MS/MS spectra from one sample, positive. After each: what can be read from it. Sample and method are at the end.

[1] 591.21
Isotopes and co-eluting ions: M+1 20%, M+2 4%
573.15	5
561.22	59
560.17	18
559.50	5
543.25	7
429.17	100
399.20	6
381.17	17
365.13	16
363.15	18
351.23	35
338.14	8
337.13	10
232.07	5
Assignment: Tentative composition C27H36NaO13+. The call may need more than this one scan. Elutes at 28.6 min. Energy setting: 35.

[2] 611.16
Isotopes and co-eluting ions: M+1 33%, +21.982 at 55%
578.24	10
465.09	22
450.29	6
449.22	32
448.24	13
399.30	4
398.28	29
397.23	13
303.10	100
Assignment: Tentative composition C27H31O16+. The call may need more than this one scan. Elutes at 30.2 min. Energy setting: 35.

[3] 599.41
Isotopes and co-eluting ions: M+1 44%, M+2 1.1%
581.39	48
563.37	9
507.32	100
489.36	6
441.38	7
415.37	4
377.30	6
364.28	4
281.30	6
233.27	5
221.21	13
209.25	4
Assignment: Tentative composition C40H55O4+. The call may need more than this one scan. Elutes at 42.5 min. Energy setting: 35.

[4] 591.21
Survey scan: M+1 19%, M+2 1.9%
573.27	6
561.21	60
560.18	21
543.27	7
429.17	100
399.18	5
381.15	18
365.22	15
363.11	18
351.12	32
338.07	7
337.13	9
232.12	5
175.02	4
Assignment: Tentative composition C27H36NaO13+. The call may need more than this one scan. Elutes at 28.6 min. Energy setting: 35.

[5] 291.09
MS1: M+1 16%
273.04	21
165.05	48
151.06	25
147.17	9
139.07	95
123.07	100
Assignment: Tentative composition C15H15O6+. The call may need more than this one scan. Elutes at 24.1 min. Energy setting: 35.

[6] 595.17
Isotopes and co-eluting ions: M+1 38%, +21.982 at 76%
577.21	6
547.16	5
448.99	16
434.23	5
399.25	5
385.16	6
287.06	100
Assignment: Tentative composition C27H31O15+. The call may need more than this one scan. Elutes at 32.6 min. Energy setting: 35.

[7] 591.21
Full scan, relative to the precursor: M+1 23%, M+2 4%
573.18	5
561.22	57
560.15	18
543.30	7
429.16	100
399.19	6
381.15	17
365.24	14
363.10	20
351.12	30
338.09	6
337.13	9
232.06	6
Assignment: Tentative composition C27H36NaO13+. The call may need more than this one scan. Elutes at 28.5 min. Energy setting: 35.

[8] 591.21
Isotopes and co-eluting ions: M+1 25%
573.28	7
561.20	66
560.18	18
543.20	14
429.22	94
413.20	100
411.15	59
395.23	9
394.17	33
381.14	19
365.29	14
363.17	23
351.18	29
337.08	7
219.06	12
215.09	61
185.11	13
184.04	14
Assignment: Tentative composition C27H36NaO13+. The call may need more than this one scan. Elutes at 29.7 min. Energy setting: 35.
Possible structures for C27H36O13 [M+Na]+ (probability): COc1cc(C(=O)C(CO)Oc2c(OC)cc(CCCO)cc2OC)ccc1OC1OC(CO)C(O)C(O)C1O (in silico) (0.12) | none of these (0.88)

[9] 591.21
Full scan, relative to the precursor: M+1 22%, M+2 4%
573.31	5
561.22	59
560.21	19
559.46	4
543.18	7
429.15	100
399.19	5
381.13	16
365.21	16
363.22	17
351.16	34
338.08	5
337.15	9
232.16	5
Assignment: Tentative composition C27H36NaO13+. The call may need more than this one scan. Elutes at 28.6 min. Energy setting: 35.

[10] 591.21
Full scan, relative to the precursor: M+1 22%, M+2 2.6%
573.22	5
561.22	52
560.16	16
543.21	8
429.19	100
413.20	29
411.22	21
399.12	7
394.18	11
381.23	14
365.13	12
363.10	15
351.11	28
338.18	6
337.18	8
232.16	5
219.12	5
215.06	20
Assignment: Tentative composition C27H36NaO13+. The call may need more than this one scan. Elutes at 29.8 min. Energy setting: 35.

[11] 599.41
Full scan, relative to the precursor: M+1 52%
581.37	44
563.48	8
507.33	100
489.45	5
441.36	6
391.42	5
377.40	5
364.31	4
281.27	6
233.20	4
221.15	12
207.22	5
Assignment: Tentative composition C40H55O4+. The call may need more than this one scan. Elutes at 42.5 min. Energy setting: 35.

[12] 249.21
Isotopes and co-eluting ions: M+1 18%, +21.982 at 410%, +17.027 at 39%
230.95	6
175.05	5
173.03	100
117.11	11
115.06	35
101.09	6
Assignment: Tentative composition C13H29O4+. The call may need more than this one scan. Elutes at 42.9 min. Energy setting: 35.

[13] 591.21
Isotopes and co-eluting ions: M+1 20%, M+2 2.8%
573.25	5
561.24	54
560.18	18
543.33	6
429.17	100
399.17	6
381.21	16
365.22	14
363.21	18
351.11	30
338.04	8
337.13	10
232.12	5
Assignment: Tentative composition C27H36NaO13+. The call may need more than this one scan. Elutes at 28.5 min. Energy setting: 35.

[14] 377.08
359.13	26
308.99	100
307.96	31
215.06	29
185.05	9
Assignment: Tentative composition C16H18NaO9+. The call may need more than this one scan. The spectrum may be mixed. Elutes at 24.3 min. Energy setting: 35.

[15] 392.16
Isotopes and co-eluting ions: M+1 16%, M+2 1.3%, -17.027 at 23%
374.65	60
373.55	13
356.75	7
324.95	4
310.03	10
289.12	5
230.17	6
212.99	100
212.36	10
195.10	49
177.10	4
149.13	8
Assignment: Tentative composition C16H26NO10+. The call may need more than this one scan. Elutes at 18.2 min. Energy setting: 35.

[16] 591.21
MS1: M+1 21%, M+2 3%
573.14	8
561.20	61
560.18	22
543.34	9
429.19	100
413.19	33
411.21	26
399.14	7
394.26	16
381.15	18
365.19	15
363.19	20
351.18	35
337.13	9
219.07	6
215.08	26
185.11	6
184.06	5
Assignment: Tentative composition C27H36NaO13+. The call may need more than this one scan. Elutes at 29.8 min. Energy setting: 35.

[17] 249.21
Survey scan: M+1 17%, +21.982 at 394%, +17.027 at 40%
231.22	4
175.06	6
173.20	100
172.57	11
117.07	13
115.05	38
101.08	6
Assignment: Tentative composition C13H29O4+. The call may need more than this one scan. Elutes at 42.8 min. Energy setting: 35.

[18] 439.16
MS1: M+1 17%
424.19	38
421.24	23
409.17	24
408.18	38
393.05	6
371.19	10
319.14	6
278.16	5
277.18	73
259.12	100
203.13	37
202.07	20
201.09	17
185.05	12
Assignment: Tentative composition C21H27O10+. The call may need more than this one scan. Elutes at 23.5 min. Energy setting: 35.

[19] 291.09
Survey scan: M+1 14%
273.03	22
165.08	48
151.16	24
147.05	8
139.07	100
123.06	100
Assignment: Tentative composition C15H15O6+. The call may need more than this one scan. Elutes at 24.1 min. Energy setting: 35.

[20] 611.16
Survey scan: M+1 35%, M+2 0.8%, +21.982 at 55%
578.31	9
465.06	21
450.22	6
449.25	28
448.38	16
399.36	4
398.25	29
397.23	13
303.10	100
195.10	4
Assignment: Tentative composition C27H31O16+. The call may need more than this one scan. Elutes at 30.4 min. Energy setting: 35.

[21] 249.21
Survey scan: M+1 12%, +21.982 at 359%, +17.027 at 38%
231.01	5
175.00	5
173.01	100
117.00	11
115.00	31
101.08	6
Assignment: Tentative composition C13H29O4+. The call may need more than this one scan. Elutes at 42.8 min. Energy setting: 35.

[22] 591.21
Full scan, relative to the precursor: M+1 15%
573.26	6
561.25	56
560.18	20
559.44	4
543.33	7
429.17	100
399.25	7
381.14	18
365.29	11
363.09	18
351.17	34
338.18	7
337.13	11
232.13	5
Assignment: Tentative composition C27H36NaO13+. The call may need more than this one scan. Elutes at 28.7 min. Energy setting: 35.

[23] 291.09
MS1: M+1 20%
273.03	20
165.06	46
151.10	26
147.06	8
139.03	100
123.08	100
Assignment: Tentative composition C15H15O6+. The call may need more than this one scan. Elutes at 24.2 min. Energy setting: 35.

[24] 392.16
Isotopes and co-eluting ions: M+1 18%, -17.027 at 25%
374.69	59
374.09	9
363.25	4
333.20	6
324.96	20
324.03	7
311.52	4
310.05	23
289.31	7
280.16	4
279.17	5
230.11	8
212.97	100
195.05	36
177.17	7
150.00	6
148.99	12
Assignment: Tentative composition C16H26NO10+. The call may need more than this one scan. Elutes at 18.2 min. Energy setting: 35.

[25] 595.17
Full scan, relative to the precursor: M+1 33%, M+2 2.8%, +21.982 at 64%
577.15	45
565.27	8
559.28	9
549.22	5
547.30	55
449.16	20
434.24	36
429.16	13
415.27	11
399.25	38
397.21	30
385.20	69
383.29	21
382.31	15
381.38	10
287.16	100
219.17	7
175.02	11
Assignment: Tentative composition C27H31O15+. The call may need more than this one scan. Elutes at 32.6 min. Energy setting: 35.

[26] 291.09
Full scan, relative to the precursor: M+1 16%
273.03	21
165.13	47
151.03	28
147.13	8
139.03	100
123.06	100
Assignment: Tentative composition C15H15O6+. The call may need more than this one scan. Elutes at 24.2 min. Energy setting: 35.

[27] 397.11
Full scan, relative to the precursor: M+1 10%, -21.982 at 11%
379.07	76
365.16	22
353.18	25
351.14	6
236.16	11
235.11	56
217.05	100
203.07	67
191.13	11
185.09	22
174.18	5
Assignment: Tentative composition C16H22NaO10+. The call may need more than this one scan. Elutes at 18.3 min. Energy setting: 35.

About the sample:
Study organism: Hevea brasiliensis
MS platform: LTQ-FT (Thermo Fisher Scientific)
Sample: tissue: leaf; isolate: KDRI2022_MSR1_SSP002; organism: Hevea brasiliensis
Title: Hevea brasiliensis leaf metabolite analysis
